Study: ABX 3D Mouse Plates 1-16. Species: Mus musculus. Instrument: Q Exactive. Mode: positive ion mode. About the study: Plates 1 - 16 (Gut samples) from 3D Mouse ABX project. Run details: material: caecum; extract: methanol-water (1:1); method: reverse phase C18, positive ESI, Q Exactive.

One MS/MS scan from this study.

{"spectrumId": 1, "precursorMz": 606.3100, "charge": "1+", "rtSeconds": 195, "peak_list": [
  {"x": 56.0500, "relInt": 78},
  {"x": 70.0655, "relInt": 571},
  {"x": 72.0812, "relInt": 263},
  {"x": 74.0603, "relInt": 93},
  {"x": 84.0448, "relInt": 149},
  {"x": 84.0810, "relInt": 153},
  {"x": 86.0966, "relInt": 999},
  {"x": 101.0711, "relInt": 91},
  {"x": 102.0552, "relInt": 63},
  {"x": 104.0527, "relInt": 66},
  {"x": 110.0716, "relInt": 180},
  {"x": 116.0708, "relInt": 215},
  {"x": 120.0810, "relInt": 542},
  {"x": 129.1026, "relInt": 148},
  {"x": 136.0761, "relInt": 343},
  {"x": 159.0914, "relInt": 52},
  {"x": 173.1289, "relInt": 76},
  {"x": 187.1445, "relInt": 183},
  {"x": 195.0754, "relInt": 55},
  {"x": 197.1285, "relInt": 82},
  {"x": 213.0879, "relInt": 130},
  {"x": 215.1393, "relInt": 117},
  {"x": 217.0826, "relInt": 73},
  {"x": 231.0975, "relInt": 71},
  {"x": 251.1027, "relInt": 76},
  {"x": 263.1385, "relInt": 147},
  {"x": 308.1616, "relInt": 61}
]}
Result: Tentative composition C29H44N5O9+. (p = 0.80).
Fragment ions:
56.0500 C3H6N+
70.0655 C4H8N+
72.0812 C4H10N+
74.0603 C3H8NO+
84.0448 C4H6NO+
84.0810 C5H10N+
86.0966 C5H12N+
101.0711 C4H9N2O+
102.0552 C4H8NO2+
110.0716 C5H8N3+
116.0708 C5H10NO2+
120.0810 C8H10N+
136.0761 C8H10NO+
159.0914 C10H11N2+
173.1289 C8H17N2O2+
187.1445 C9H19N2O2+
197.1285 C10H17N2O2+
213.0879 C9H13N2O4+
215.1393 C10H19N2O3+
217.0826 C8H13N2O5+
231.0975 C9H15N2O5+
251.1027 C12H15N2O4+
308.1616 C15H22N3O4+
